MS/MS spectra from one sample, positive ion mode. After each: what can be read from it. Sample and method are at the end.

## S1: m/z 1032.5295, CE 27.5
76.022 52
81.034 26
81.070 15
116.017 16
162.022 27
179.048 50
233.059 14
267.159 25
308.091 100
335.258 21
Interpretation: Small ions: 81.070 C6H9+, 81.034 C5H5O+.

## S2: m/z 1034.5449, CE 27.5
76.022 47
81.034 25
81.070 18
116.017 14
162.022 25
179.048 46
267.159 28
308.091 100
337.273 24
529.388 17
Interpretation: Small ions: 81.070 C6H9+, 81.034 C5H5O+.

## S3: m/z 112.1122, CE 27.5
55.055 15 C4H7+ loss of C3H7N
56.050 7 C3H6N+ loss of C4H8
56.966 10
69.034 14
70.029 14
70.066 40 C4H8N+ loss of C3H6
70.942 9
71.941 15
84.081 100 C5H10N+ loss of C2H4
112.112 86 precursor
Interpretation: Tentative composition C7H14N+. The call may need more than this one scan.

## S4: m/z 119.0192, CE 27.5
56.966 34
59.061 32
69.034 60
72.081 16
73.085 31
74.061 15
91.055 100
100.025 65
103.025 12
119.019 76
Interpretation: Unknown.

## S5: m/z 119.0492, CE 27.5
59.061 8
65.039 19 C5H5+ loss of C3H2O
74.061 2
91.055 100 C7H7+ loss of CO
92.058 4
103.055 8
117.070 2
119.049 26 precursor
Interpretation: The ion is C8H7O+.
Structure candidates for C8H8O2 [M+H-H2O]+, most likely first: Phenylacetic acid, O=C(O)Cc1ccccc1 (0.30) | none of these (0.70)

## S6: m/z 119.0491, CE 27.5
65.039 25 C5H5+ loss of C3H2O
91.055 100 C7H7+ loss of CO
92.058 3
119.049 33 precursor
Interpretation: The ion is C8H7O+.
Structure candidates, most likely first: Phenylacetic acid, O=C(O)Cc1ccccc1 as [M+H-H2O]+ (0.30) | 4-ethenylidenecyclohexa-2,5-dien-1-one, C=C=C1C=CC(=O)C=C1 as [M+H]+ (0.04) | none of these (0.66)

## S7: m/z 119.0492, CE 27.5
59.061 7
65.039 17 C5H5+ loss of C3H2O
91.055 100 C7H7+ loss of CO
92.058 3
93.070 3
103.054 13
104.062 2
117.070 3
119.049 21 precursor
Interpretation: The ion is C8H7O+.
Structure candidates, most likely first: Phenylacetic acid, O=C(O)Cc1ccccc1 as [M+H-H2O]+ (0.30) | 4-ethenylidenecyclohexa-2,5-dien-1-one, C=C=C1C=CC(=O)C=C1 as [M+H]+ (0.04) | none of these (0.66)

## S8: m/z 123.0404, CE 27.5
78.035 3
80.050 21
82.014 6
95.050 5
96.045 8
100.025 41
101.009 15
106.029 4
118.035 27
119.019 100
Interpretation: Reads as magnesium adduct ion (MgC4H7N2O+).

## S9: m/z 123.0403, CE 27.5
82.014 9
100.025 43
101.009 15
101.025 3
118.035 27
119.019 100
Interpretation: Reads as magnesium adduct ion (MgC4H7N2O+).

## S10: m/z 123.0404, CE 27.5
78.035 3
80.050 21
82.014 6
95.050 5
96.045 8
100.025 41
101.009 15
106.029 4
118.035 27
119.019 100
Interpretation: Reads as magnesium adduct ion (MgC4H7N2O+).

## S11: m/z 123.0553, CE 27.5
53.039 2
78.034 13 C5H4N+ loss of CH3NO
80.050 50 C5H6N+ loss of HNCO
96.045 16 C5H6NO+ loss of HCN
100.025 3
101.008 2
106.029 20 C6H4NO+ loss of NH3
118.035 3
119.019 14
123.055 100 precursor
Interpretation: Likely Nicotinamide, NC(=O)c1cccnc1 (C6H6N2O, [M+H]+). Likely class: Pyridines and derivatives.
Structure candidates for C6H6N2O [M+H]+, most likely first: Nicotinamide, NC(=O)c1cccnc1 (0.86) | 4H-pyridine-4-carboxamide, NC(=O)C1C=C=NC=C1 (0.05) | none of these (0.09)

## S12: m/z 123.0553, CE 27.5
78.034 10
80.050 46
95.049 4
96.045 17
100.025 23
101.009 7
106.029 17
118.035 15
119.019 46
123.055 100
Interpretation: Likely Nicotinamide, NC(=O)c1cccnc1 (C6H6N2O, [M+H]+).

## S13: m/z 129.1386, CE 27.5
56.050 6 C3H6N+ loss of C4H11N
58.066 10 C3H8N+ loss of C4H9N
69.034 14
70.066 6 C4H8N+ loss of C3H9N
72.081 17 C4H10N+ loss of C3H7N
84.045 19
84.081 100 C5H10N+ loss of C2H7N
112.076 36
112.112 50 C7H14N+ loss of NH3
129.139 8 precursor
Interpretation: C7H17N2+; most likely C7H16N2 as [M+H]+. No structure assigned.
Structure candidates for C7H16N2 [M+H]+, most likely first: 3-pyrrolidin-1-ylpropan-1-amine, NCCCN1CCCC1 (0.28) | 3-(butylideneamino)propan-1-amine, CCCC=NCCCN (0.04) | none of these (0.68)

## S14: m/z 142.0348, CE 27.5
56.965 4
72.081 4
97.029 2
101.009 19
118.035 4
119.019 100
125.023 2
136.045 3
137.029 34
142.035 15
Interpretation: Reads as magnesium adduct ion (MgC4H8NO3+).

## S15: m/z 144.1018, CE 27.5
58.066 13 C3H8N+ loss of C4H6O2
62.930 9
71.050 5 C4H7O+ loss of C3H7NO
84.081 15 C5H10N+ loss of C2H4O2
85.029 12 C4H5O2+ loss of C3H9N
98.060 12 C5H8NO+ loss of C2H6O
99.044 13 C5H7O2+ loss of C2H7N
102.055 5 C4H8NO2+ loss of C3H6
121.966 22
144.102 100 precursor
Interpretation: The ion is C7H14NO2+.

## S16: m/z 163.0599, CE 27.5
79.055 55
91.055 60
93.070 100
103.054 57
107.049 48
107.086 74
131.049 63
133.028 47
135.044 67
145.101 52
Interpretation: Small ions: 93.070 C7H9+, 91.055 C7H7+, 79.055 C6H7+.

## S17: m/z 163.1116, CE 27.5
79.055 14 C6H7+ loss of C5H8O
91.055 13 C7H7+ loss of C4H8O
93.070 19 C7H9+ loss of C4H6O
103.054 81 C8H7+ loss of C3H8O
107.049 13 C7H7O+ loss of C4H8
107.086 13 C8H11+ loss of C3H4O
131.049 88
135.044 15
145.101 29 C11H13+ loss of H2O
163.111 100 precursor
Interpretation: The ion is C11H15O+.
Structure candidates for C11H16O2 [M+H-H2O]+, most likely first: Dihydroactinidiolide, CC1(C)CCCC2(C)OC(=O)C=C12 (0.04) | 3-hydroxy-3,7-dimethyl-2,3a,4,7a-tetrahydro-1H-inden-5-one, CC1=CC(=O)CC2C1CCC2(C)O (0.04) | CCC(O)C=CC=CC=CC(C)=O (in silico) (0.03) | none of these (0.89)

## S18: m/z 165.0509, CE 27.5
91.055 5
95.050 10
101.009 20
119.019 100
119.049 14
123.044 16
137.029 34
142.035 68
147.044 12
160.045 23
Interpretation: Small ions: 95.050 C6H7O+.

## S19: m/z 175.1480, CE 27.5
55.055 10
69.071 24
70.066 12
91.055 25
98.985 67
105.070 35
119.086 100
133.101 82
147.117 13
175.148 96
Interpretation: Precursor loses C2H4 to 147.117, C3H6 to 133.101, C4H8 to 119.086. Small ions: 147.117 C11H15+, 133.101 C10H13+, 119.086 C9H11+, 105.070 C8H9+, 91.055 C7H7+.

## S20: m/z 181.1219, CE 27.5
55.055 40 C4H7+
93.070 34 C7H9+ loss of C4H8O2
98.976 27
107.086 40 C8H11+ loss of C3H6O2
111.044 100 C6H7O2+ loss of C5H10
125.060 64 C7H9O2+ loss of C4H8
135.080 24 C9H11O+ loss of C2H6O
135.117 30 C10H15+ loss of CH2O2
145.101 23 C11H13+ loss of 2 H2O
181.122 56 precursor
Interpretation: C11H17O2+; most likely C11H16O2 as [M+H]+. No structure assigned.

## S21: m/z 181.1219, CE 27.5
55.055 33 C4H7+
93.070 24 C7H9+ loss of C4H8O2
95.086 19 C7H11+ loss of C4H6O2
107.086 32 C8H11+ loss of C3H6O2
111.044 100 C6H7O2+ loss of C5H10
125.060 43 C7H9O2+ loss of C4H8
135.080 23 C9H11O+ loss of C2H6O
135.117 22 C10H15+ loss of CH2O2
145.101 19 C11H13+ loss of 2 H2O
181.122 33 precursor
Interpretation: C11H17O2+; most likely C11H16O2 as [M+H]+. No structure assigned.

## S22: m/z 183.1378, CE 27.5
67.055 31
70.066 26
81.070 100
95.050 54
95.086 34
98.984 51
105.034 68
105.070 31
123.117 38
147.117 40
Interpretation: Precursor loses 2 H2O to 147.117, C2H4O2 to 123.117. Small ions: 123.117 C9H15+, 95.086 C7H11+, 95.050 C6H7O+, 81.070 C6H9+, 67.055 C5H7+.

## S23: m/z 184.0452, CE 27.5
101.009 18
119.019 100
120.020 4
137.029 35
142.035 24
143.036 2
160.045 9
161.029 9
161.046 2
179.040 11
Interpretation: Reads as magnesium adduct ion (MgC6H10NO4+).

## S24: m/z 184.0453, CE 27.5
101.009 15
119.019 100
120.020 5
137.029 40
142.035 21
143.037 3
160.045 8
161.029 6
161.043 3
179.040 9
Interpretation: Reads as magnesium adduct ion (MgC6H10NO4+).

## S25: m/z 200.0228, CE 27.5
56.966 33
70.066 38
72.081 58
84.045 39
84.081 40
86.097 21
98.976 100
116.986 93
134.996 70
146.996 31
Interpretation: Small ions: 84.045 C4H6NO+.

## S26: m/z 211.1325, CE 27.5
67.055 45 C5H7+
79.055 33 C6H7+
81.070 100 C6H9+
91.055 67 C7H7+
93.070 25 C7H9+
105.070 55 C8H9+
119.086 41 C9H11+ loss of C3H8O3
133.101 38 C10H13+ loss of C2H6O3
147.117 81 C11H15+ loss of CH2O2 + H2O
175.111 29 C12H15O+ loss of 2 H2O
Interpretation: Tentatively the lipid FA 12:2;O2 (C12H20O4, [M+H-H2O]+).

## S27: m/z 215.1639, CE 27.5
55.055 27 C4H7+
67.055 38 C5H7+
69.071 27 C5H9+
81.070 76 C6H9+
91.055 29 C7H7+
95.086 100 C7H11+
105.070 33 C8H9+
119.086 41 C9H11+ loss of C3H12O3
150.969 55
161.132 57 C12H17+ loss of 3 H2O
Interpretation: C12H23O3+; most likely C12H22O3 as [M+H]+. No structure assigned.

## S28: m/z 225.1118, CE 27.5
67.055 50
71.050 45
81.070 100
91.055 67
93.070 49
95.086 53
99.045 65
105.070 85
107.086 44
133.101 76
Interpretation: Precursor loses C5H8O4 to 93.070. Small ions: 133.101 C10H13+, 107.086 C8H11+, 105.070 C8H9+, 99.045 C5H7O2+, 95.086 C7H11+, 93.070 C7H9+, 91.055 C7H7+, 81.070 C6H9+, 71.050 C4H7O+, 67.055 C5H7+.

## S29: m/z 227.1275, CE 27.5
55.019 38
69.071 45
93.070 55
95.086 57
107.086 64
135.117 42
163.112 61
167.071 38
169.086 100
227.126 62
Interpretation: Precursor loses CH2O2 + H2O to 163.112, C5H8O4 to 95.086. Small ions: 163.112 C11H15O+, 135.117 C10H15+, 107.086 C8H11+, 95.086 C7H11+, 93.070 C7H9+, 69.071 C5H9+.

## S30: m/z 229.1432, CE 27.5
91.055 20 C7H7+
128.062 22 C10H8+•
129.070 21 C10H9+
131.085 21 C10H11+ loss of C2H10O4
143.085 44 C11H11+ loss of CH10O4
155.085 27
168.093 38
183.117 100
201.127 25
211.112 21
Interpretation: C12H21O4+; most likely C12H20O4 as [M+H]+. No structure assigned.

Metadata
Species named by the depositors: Polygonatum cyrtonema
Instrument: Q Exactive
Title: Reference metabolome of Polygonatum cyrtonema, several tissues, redundant spectra removed
